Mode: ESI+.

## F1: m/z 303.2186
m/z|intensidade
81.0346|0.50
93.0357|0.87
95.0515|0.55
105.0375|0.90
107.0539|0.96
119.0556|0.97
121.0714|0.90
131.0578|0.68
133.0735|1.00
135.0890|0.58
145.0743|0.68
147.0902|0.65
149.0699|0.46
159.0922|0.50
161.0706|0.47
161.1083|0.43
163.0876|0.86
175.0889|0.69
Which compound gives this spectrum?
Small ions: 161.0706 C9H9N2O+. Formula: undetermined. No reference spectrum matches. RT 7.2 min.

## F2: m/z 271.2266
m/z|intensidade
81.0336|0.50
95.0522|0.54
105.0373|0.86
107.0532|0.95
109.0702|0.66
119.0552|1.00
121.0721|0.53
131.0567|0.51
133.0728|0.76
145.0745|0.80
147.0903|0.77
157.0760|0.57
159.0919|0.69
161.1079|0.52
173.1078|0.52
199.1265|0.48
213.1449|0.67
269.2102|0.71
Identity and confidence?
Formula: undetermined. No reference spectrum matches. RT 7.2 min.

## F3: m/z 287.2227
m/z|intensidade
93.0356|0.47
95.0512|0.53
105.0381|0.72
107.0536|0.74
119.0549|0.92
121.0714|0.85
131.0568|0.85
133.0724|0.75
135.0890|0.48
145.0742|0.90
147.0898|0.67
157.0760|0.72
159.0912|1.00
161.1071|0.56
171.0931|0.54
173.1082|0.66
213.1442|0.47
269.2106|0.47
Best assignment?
Precursor loses H2O to 269.2106. Small ions: 161.1071 C10H13N2+. Formula: undetermined. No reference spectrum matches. RT 7.2 min.

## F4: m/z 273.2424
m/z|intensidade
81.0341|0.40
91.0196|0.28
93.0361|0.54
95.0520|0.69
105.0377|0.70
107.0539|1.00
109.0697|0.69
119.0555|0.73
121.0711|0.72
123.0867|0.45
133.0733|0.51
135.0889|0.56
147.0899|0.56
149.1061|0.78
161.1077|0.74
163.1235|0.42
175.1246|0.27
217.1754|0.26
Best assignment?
Formula: undetermined. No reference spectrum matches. RT 7.3 min.

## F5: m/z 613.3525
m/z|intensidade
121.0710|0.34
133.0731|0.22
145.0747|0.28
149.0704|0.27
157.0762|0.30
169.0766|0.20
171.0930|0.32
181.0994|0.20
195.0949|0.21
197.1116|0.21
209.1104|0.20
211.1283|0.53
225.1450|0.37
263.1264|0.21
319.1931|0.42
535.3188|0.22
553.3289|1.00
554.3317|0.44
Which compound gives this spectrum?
Formula: undetermined. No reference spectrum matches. RT 7.3 min.

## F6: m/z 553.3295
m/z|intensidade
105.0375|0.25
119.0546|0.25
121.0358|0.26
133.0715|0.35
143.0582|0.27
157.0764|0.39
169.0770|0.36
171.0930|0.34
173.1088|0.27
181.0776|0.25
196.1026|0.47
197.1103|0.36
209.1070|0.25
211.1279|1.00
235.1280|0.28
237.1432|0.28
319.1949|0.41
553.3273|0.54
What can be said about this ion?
Formula: undetermined. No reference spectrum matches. RT 7.3 min.

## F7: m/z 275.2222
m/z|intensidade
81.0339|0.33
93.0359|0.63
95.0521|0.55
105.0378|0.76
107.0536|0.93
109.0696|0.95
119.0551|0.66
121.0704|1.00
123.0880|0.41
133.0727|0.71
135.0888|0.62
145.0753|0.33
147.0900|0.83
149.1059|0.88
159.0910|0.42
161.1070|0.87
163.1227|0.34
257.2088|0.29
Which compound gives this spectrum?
Small ions: 163.1227 C10H15N2+, 161.1070 C10H13N2+. Formula: undetermined. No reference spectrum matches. RT 7.3 min.

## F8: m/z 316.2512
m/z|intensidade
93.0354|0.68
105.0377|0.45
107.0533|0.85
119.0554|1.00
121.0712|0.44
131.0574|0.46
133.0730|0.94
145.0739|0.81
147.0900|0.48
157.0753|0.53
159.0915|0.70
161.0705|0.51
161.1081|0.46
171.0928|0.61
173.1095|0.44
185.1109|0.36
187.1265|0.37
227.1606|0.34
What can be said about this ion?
Formula: undetermined. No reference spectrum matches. RT 7.3 min.

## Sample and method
Source: Lobophytum sp.
Acquired on: maXis
Sample metadata: material: soft coral extract
Data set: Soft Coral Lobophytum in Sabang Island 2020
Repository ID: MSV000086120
